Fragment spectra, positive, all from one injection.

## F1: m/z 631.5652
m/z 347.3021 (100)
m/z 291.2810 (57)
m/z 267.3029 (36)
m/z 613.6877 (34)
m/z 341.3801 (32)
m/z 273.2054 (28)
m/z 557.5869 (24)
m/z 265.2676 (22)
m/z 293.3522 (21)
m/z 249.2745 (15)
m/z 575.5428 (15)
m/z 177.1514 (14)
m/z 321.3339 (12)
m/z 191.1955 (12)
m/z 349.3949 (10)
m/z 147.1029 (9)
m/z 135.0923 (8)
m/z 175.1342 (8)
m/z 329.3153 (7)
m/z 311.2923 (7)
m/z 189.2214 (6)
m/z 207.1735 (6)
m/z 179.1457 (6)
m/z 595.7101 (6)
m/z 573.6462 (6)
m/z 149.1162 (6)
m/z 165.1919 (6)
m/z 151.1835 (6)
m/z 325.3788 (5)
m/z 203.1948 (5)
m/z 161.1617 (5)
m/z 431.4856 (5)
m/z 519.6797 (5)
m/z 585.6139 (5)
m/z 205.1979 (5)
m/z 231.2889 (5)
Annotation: Ion formula C41H75O4+; adduct and structure open. This scan alone may not settle the call. RT 3296 s.

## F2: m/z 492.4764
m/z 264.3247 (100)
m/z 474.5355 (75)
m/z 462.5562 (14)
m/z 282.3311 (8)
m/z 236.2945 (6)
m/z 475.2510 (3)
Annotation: Ion formula C32H62NO2+; adduct and structure open. This scan alone may not settle the call. Some main peaks are unassigned, so the spectrum may be mixed. RT 3194 s.

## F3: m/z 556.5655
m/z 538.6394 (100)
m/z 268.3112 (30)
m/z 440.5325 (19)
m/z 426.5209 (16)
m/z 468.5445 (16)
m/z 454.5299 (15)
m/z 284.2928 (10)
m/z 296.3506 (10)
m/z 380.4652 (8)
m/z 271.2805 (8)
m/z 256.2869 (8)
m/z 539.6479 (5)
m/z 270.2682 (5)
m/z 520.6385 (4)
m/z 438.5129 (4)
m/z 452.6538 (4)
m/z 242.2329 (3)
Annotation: Ion formula probably C35H74NO3+. RT 3260 s.

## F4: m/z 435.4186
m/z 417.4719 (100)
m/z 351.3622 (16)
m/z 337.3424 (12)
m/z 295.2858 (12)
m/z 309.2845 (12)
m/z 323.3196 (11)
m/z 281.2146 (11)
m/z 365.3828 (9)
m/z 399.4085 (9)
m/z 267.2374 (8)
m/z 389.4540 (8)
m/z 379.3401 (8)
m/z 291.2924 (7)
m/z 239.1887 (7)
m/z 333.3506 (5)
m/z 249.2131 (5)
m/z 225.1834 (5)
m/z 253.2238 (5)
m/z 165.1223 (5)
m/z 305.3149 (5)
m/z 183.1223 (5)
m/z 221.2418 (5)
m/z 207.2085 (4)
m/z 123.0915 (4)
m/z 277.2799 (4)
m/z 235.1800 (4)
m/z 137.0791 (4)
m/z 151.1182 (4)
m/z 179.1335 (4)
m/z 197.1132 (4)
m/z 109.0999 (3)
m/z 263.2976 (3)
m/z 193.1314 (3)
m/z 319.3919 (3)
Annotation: Ion formula C29H55O2+; adduct and structure open. This scan alone may not settle the call. Some main peaks are unassigned, so the spectrum may be mixed. RT 3180 s.

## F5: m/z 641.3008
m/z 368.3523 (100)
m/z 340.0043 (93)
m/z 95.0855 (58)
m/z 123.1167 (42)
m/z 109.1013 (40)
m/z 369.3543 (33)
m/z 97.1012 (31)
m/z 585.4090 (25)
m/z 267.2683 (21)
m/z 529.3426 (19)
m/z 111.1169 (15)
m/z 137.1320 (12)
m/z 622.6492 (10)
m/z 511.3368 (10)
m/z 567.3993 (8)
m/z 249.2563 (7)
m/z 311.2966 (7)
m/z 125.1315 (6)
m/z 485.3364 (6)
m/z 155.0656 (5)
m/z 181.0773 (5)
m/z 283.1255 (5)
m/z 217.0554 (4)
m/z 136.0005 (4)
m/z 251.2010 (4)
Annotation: By mass alone: 137.1320 C10H17+, 125.1315 C9H17+, 123.1167 C9H15+, 111.1169 C8H15+, 109.1013 C8H13+, 97.1012 C7H13+, 95.0855 C7H11+. No formula scored well. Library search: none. RT 3227 s.

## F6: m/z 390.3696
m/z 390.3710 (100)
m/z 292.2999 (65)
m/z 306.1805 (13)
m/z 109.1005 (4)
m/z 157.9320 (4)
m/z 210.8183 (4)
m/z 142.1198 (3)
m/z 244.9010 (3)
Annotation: By mass alone: 109.1005 C8H13+. Ranked ion formulas (unconfirmed): C26H48NO+ 0.29. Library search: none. RT 3299 s.

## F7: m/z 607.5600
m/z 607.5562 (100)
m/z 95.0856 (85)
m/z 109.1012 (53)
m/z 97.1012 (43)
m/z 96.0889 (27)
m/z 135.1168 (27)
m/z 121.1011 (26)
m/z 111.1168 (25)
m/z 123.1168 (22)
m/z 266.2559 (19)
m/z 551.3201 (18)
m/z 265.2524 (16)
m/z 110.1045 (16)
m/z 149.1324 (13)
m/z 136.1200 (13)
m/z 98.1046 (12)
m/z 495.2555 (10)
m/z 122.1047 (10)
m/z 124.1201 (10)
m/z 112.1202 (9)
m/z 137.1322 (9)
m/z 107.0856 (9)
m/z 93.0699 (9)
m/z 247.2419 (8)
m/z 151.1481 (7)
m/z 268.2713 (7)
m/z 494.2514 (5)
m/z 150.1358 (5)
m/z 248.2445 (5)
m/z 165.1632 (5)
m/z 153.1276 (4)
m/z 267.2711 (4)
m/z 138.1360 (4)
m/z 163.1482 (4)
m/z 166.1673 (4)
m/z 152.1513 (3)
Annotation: By mass alone: 165.1632 C12H21+, 151.1481 C11H19+, 149.1324 C11H17+, 137.1322 C10H17+, 135.1168 C10H15+, 123.1168 C9H15+, 121.1011 C9H13+, 111.1168 C8H15+, 109.1012 C8H13+, 107.0856 C8H11+, 97.1012 C7H13+, 95.0856 C7H11+, 93.0699 C7H9+. No formula scored well. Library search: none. RT 3230 s.

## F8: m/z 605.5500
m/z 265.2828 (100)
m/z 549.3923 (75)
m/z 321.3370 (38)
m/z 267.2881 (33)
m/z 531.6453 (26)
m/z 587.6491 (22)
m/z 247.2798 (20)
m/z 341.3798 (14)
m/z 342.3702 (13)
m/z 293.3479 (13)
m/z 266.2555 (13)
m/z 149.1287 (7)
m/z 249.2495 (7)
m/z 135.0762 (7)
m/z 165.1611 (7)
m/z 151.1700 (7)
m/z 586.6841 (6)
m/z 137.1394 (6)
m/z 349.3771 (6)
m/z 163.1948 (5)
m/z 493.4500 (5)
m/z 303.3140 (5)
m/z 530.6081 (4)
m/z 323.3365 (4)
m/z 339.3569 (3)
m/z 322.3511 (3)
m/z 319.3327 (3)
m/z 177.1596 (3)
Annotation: Ion formula probably C39H73O4+. Some main peaks are unassigned, so the spectrum may be mixed. RT 3211 s.

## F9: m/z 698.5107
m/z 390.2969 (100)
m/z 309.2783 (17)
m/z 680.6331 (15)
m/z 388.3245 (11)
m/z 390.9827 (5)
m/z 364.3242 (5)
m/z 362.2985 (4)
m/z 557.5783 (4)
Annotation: Ion formula C39H73NO7P+; adduct and structure open. This scan alone may not settle the call. RT 3285 s.

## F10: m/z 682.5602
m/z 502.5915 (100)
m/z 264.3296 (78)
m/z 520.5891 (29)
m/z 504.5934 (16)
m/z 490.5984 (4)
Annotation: Ion formula C40H76NO7+; adduct and structure open. This scan alone may not settle the call. Some main peaks are unassigned, so the spectrum may be mixed. RT 3200 s.

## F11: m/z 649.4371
m/z 191.1429 (100) C13H19O+
m/z 135.0802 (30) C9H11O+
m/z 149.0958 (10) C10H13O+
m/z 593.3719 (7) C37H54O4P+ (loss of C4H8)
m/z 107.0491 (6) C7H7O+
m/z 286.2451 (6)
m/z 285.2425 (5)
m/z 326.1620 (4)
Annotation: Ion formula probably C41H62O4P+. RT 3299 s.

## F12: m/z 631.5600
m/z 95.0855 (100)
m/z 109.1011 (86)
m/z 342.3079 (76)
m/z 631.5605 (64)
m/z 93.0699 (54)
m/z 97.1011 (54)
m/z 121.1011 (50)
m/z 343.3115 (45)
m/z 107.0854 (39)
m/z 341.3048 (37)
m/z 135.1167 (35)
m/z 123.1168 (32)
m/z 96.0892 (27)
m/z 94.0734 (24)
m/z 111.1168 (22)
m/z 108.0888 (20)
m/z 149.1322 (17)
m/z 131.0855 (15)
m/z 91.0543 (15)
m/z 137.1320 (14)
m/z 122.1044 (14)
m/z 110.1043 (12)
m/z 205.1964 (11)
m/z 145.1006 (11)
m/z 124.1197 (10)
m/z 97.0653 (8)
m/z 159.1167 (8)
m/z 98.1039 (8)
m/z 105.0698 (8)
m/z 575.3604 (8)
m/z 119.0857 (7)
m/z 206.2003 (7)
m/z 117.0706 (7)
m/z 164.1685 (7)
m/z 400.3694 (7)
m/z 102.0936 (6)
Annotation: By mass alone: 159.1167 C12H15+, 149.1322 C11H17+, 145.1006 C11H13+, 137.1320 C10H17+, 135.1167 C10H15+, 131.0855 C10H11+, 123.1168 C9H15+, 121.1011 C9H13+, 119.0857 C9H11+, 117.0706 C9H9+, 111.1168 C8H15+, 109.1011 C8H13+, 107.0854 C8H11+, 105.0698 C8H9+, 97.1011 C7H13+, 97.0653 C6H9O+, 95.0855 C7H11+, 93.0699 C7H9+, 91.0543 C7H7+. No formula scored well. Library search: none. RT 3234 s.

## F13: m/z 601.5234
m/z 601.5203 (100) C39H69O4+ (precursor)
m/z 95.0858 (73) C7H11+
m/z 109.1014 (42) C8H13+
m/z 121.1015 (33) C9H13+
m/z 135.1171 (32) C10H15+
m/z 265.2531 (27) C18H33O+
m/z 97.1014 (26) C7H13+
m/z 149.1328 (22) C11H17+
m/z 123.1171 (21) C9H15+
m/z 137.1327 (17) C10H17+
m/z 93.0702 (15) C7H9+
m/z 107.0859 (14) C8H11+
m/z 163.1484 (12) C12H19+
m/z 263.2376 (11) C18H31O+
m/z 111.1171 (11) C8H15+
m/z 247.2425 (10) C18H31+
m/z 113.0963 (10) C7H13O+
m/z 147.1171 (10) C11H15+
m/z 161.1328 (10) C12H17+
m/z 133.1015 (9) C10H13+
m/z 151.1484 (9) C11H19+
m/z 139.1119 (8) C9H15O+
m/z 245.2267 (8) C18H29+
m/z 119.0858 (7) C9H11+
m/z 165.1641 (6) C12H21+
m/z 175.1485 (6) C13H19+
m/z 91.0545 (6) C7H7+
m/z 105.0702 (5) C8H9+
m/z 177.1641 (5) C13H21+
m/z 96.0892 (4)
m/z 266.2565 (4)
m/z 167.1434 (4) C11H19O+
m/z 111.0807 (3) C7H11O+
m/z 153.1278 (3) C10H17O+
m/z 97.0651 (3) C6H9O+
m/z 191.1797 (3)
Annotation: Ion C39H69O4+, likely [M+H-H2O]+ of C39H70O5; structure open. RT 3310 s.

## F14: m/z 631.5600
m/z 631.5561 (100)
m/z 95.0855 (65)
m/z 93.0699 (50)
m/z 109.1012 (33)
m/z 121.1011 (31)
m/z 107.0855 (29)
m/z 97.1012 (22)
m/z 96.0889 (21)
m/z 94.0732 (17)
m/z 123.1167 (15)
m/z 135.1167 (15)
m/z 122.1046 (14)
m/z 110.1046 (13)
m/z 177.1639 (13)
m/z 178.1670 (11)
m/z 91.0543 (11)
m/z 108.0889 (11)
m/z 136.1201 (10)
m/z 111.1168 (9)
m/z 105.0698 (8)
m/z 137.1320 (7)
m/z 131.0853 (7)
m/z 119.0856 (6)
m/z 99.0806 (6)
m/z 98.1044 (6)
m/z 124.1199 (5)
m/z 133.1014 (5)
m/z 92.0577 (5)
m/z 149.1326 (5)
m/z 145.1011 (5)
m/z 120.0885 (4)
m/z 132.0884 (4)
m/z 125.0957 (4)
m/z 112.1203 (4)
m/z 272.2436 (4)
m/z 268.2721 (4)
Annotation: Ranked ion formulas (unconfirmed): C36H75N2O6+ 0.79. Under C36H75N2O6+: peaks explained: 177.1639 C13H21+, 149.1326 C11H17+, 145.1011 C11H13+, 137.1320 C10H17+, 135.1167 C10H15+, 133.1014 C10H13+, 131.0853 C10H11+, 125.0957 C8H13O+, 123.1167 C9H15+, 121.1011 C9H13+, 119.0856 C9H11+, 111.1168 C8H15+, 109.1012 C8H13+, 107.0855 C8H11+, 105.0698 C8H9+, 99.0806 C6H11O+, 97.1012 C7H13+, 95.0855 C7H11+, 93.0699 C7H9+, 91.0543 C7H7+. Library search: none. RT 3174 s.

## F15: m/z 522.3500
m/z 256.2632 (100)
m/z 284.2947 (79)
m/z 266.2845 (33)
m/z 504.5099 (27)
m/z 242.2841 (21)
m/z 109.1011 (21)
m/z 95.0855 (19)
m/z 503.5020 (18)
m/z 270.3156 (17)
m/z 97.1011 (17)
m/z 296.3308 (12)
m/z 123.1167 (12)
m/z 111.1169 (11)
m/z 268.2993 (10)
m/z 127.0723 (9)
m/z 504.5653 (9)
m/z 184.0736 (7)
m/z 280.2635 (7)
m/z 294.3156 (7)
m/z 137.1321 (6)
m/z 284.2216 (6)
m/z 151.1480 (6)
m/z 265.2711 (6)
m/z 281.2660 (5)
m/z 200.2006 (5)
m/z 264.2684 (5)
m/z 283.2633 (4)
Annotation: By mass alone: 151.1480 C11H19+, 137.1321 C10H17+, 123.1167 C9H15+, 111.1169 C8H15+, 109.1011 C8H13+, 97.1011 C7H13+, 95.0855 C7H11+. No formula scored well. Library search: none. RT 3290 s.

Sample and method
Organism or sample type: Homo sapiens
Instrument: LTQ Orbitrap Velos
Treatment: mock infection
Method: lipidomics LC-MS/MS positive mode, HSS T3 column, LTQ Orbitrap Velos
Time: 36 h
Material: primary human airway epithelial cells
Study: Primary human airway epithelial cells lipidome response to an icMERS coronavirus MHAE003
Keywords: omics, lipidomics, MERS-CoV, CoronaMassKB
